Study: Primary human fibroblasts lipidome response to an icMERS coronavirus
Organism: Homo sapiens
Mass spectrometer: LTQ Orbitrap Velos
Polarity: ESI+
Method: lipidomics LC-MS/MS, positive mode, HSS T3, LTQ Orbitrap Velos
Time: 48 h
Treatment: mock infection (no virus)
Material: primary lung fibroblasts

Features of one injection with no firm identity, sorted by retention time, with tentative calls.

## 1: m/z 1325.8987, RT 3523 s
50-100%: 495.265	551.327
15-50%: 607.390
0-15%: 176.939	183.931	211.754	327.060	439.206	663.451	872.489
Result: The ion is C84H127O8P2+. Another ion of the same compound would help confirm this. Some main peaks are unassigned, so the spectrum may be mixed.

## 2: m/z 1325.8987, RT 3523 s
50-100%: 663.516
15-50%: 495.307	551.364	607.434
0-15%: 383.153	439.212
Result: Ion formula probably C84H127O8P2+. Another ion of the same compound would help confirm this. Some main peaks are unassigned, so the spectrum may be mixed.

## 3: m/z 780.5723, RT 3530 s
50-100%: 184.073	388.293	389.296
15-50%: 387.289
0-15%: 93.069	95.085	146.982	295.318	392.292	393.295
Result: Small ions: 95.085 C7H11+, 93.069 C7H9+.

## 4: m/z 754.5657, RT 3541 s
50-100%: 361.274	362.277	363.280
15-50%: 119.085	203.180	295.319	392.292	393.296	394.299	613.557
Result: Small ions: 119.085 C9H11+.

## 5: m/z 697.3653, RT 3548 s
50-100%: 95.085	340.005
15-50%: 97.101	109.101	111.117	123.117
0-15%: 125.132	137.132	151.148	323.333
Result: Small ions: 151.148 C11H19+, 137.132 C10H17+, 125.132 C9H17+, 123.117 C9H15+, 111.117 C8H15+, 109.101 C8H13+, 97.101 C7H13+, 95.085 C7H11+.

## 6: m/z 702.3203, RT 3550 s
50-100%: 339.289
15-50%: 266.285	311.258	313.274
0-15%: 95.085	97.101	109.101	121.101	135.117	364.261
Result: Small ions: 135.117 C10H15+, 121.101 C9H13+, 109.101 C8H13+, 97.101 C7H13+, 95.085 C7H11+. Tentative formulas, best first: C29H52NO18+, score 0.13.

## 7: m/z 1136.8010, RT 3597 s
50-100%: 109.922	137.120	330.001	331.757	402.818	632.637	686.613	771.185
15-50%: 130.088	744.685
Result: Ion formula probably C60H114NO18+. This scan alone may not settle the call.

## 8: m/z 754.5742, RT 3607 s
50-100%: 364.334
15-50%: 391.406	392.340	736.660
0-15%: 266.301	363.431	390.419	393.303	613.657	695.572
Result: The ion is C43H81NO7P+. Class: Glycerophospholipids. This scan alone may not settle the call. (p = 0.98)

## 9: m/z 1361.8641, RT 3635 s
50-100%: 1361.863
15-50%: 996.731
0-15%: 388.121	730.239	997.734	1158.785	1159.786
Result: Likely formula C68H126N2O23 ([M+Na]+, ion C68H126N2NaO23+). (p = 0.85).
Peaks: m/z 388.121 C14H23NNaO10+; m/z 1158.785 C60H113NNaO18+; m/z 1361.863 C68H126N2NaO23+ (precursor)
Candidates for C68H126N2O23 [M+Na]+, with the chance of each: Gb4Cer d18:1/24:0, CCCCCCCCCCCCCC=CC(O)C(COC1OC(CO)C(OC2OC(CO)C(OC3OC(CO)C(O)C(OC4OC(CO)C(O)C(O)C4NC(C)=O)C3O)C(O)C2O)C(O)C1O)NC(=O)CCCCCCCCCCCCCCCCCCCCCCC, p=0.12; not listed, p=0.88

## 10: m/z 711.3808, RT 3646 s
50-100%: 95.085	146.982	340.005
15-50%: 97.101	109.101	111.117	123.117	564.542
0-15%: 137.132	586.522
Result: Small ions: 137.132 C10H17+, 123.117 C9H15+, 111.117 C8H15+, 109.101 C8H13+, 97.101 C7H13+, 95.085 C7H11+.

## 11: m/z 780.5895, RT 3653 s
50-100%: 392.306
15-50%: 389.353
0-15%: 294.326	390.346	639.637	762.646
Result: Ion formula probably C45H83NO7P+. (p = 0.64)

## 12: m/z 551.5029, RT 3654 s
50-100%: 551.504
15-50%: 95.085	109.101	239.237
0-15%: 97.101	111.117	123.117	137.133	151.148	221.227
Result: The ion is C35H67O4+. Class: Glycerolipids. (p = 1.00).
Peaks: m/z 95.085 C7H11+; m/z 97.101 C7H13+; m/z 109.101 C8H13+; m/z 111.117 C8H15+; m/z 123.117 C9H15+; m/z 137.133 C10H17+; m/z 151.148 C11H19+; m/z 221.227 C16H29+; m/z 239.237 C16H31O+; m/z 551.504 C35H67O4+ (precursor)

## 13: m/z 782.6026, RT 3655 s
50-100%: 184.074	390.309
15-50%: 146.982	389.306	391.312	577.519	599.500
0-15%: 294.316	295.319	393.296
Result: Ion formula probably C45H85NO7P+. Another ion of the same compound would help confirm this. (p = 0.56).
Peaks: m/z 184.074 C5H15NO4P+; m/z 294.316 C20H40N+; m/z 389.306 C25H41O3+; m/z 577.519 C37H69O4+

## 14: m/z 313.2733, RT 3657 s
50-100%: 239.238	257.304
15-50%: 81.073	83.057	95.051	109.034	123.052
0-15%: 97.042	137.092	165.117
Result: Ion formula probably C19H37O3+. Some main peaks are unassigned, so the spectrum may be mixed.

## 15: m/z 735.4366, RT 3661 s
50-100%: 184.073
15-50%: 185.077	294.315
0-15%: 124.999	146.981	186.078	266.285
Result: Tentative formulas, best first: C46H59N2O6+, score 0.08.

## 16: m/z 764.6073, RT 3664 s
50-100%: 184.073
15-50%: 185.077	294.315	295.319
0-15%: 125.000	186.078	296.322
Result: A weak lead: PC 34:0, C42H84NO8P, [M+H]+. What was isolated is the M+2 isotope of that ion. (p = 0.64)

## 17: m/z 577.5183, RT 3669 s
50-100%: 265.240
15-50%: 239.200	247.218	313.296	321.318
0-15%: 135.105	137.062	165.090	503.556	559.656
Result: Ion formula probably C37H69O4+. This scan alone may not settle the call.

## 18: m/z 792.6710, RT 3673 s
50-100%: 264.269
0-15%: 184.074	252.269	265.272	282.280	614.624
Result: A weak lead: HexCer 42:2;O2, C48H91NO8, [M+H-H2O]+. (p = 0.70).
Peaks: m/z 252.269 C17H34N+; m/z 264.269 C18H34N+; m/z 282.280 C18H36NO+

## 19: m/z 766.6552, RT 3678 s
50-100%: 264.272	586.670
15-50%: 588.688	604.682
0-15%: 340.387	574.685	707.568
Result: The ion is C46H88NO7+. This scan alone may not settle the call. Some main peaks are unassigned, so the spectrum may be mixed.

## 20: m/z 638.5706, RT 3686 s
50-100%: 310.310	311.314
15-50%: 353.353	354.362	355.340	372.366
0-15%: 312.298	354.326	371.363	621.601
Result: Ion formula probably C39H76NO5+.

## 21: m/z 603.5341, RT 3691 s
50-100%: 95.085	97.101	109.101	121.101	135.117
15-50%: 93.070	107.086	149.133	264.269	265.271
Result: Ion formula probably C39H71O4+. This scan alone may not settle the call. (p = 0.80).
Peaks: m/z 93.070 C7H9+; m/z 95.085 C7H11+; m/z 97.101 C7H13+; m/z 107.086 C8H11+; m/z 109.101 C8H13+; m/z 121.101 C9H13+; m/z 135.117 C10H15+; m/z 149.133 C11H17+

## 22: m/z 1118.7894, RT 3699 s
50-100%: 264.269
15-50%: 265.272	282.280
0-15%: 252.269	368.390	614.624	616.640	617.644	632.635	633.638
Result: Tentatively CCCCCCCCCCCCCC=CC(O)C(COC1OC(CO)C(OC2OC(CO)C(OC3OC(CO)C(O)C(O)C3O)C(O)C2O)C(O)C1O)NC(=O)CCCCCCCCCCCCCCCCCCCCCCC or a related isomer (C60H113NO18, [M+H-H2O]+). Class: Sphingolipids. (p = 0.53).
Peaks: m/z 252.269 C17H34N+; m/z 264.269 C18H34N+; m/z 282.280 C18H36NO+; m/z 616.640 C42H82NO+; m/z 632.635 C42H82NO2+
Candidates for C60H113NO18 [M+H-H2O]+, with the chance of each: CCCCCCCCCCCCCC=CC(O)C(COC1OC(CO)C(OC2OC(CO)C(OC3OC(CO)C(O)C(O)C3O)C(O)C2O)C(O)C1O)NC(=O)CCCCCCCCCCCCCCCCCCCCCCC, p=0.25; CCCCCCCCCCCCCC=CC(O)C(COC1OC(CO)C(O)C(OC2OC(CO)C(O)C(O)C2O)C1OC1OC(CO)C(O)C(O)C1O)NC(=O)CCCCCCCCCCCCCCCCCCCCCCC, p=0.07; CCCCCCCCCCCCCC=CC(O)C(COC1OC(COC2OC(CO)C(OC3OC(CO)C(O)C(O)C3O)C(O)C2O)C(O)C(O)C1O)NC(=O)CCCCCCCCCCCCCCCCCCCCCCC, p=0.06; iGb3Cer d18:1/24:0, CCCCCCCCCCCCCC=CC(O)C(COC1OC(CO)C(OC2OC(CO)C(O)C(OC3OC(CO)C(O)C(O)C3O)C2O)C(O)C1O)NC(=O)CCCCCCCCCCCCCCCCCCCCCCC, p=0.06; not listed, p=0.56

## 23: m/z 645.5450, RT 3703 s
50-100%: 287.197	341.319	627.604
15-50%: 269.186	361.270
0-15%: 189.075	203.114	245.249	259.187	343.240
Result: Ion formula probably C41H73O5+. This scan alone may not settle the call. Some main peaks are unassigned, so the spectrum may be mixed.

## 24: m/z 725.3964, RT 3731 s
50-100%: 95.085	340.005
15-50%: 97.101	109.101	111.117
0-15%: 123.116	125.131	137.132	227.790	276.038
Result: Small ions: 137.132 C10H17+, 123.116 C9H15+, 111.117 C8H15+, 109.101 C8H13+, 97.101 C7H13+, 95.085 C7H11+.

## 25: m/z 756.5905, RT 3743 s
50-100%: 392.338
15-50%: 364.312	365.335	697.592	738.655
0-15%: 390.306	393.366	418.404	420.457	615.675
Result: The ion is C43H83NO7P+. This scan alone may not settle the call.

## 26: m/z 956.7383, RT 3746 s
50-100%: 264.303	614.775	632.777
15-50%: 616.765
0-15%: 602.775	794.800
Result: The ion is C54H102NO12+. This scan alone may not settle the call. Some main peaks are unassigned, so the spectrum may be mixed.

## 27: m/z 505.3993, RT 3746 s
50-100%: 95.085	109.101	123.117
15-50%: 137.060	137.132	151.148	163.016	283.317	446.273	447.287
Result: Ion formula probably C30H53N2O4+. This scan alone may not settle the call. (p = 0.71).
Peaks: m/z 95.085 C7H11+; m/z 109.101 C8H13+; m/z 123.117 C9H15+; m/z 137.060 C8H9O2+; m/z 137.132 C10H17+; m/z 151.148 C11H19+

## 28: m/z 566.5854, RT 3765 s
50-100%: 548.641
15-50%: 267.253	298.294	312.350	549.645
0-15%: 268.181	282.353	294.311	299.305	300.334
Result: The ion is C37H76NO2+. This scan alone may not settle the call. Some main peaks are unassigned, so the spectrum may be mixed.

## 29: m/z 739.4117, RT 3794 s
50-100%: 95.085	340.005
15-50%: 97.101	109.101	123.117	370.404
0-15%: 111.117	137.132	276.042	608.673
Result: Small ions: 137.132 C10H17+, 123.117 C9H15+, 111.117 C8H15+, 109.101 C8H13+, 97.101 C7H13+, 95.085 C7H11+.

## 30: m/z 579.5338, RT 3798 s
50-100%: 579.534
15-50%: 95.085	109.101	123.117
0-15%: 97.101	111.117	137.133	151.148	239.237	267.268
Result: Ion formula probably C37H71O4+.
Peaks: m/z 95.085 C7H11+; m/z 97.101 C7H13+; m/z 109.101 C8H13+; m/z 111.117 C8H15+; m/z 123.117 C9H15+; m/z 137.133 C10H17+; m/z 151.148 C11H19+; m/z 239.237 C16H31O+; m/z 267.268 C18H35O+; m/z 579.534 C37H71O4+ (precursor)
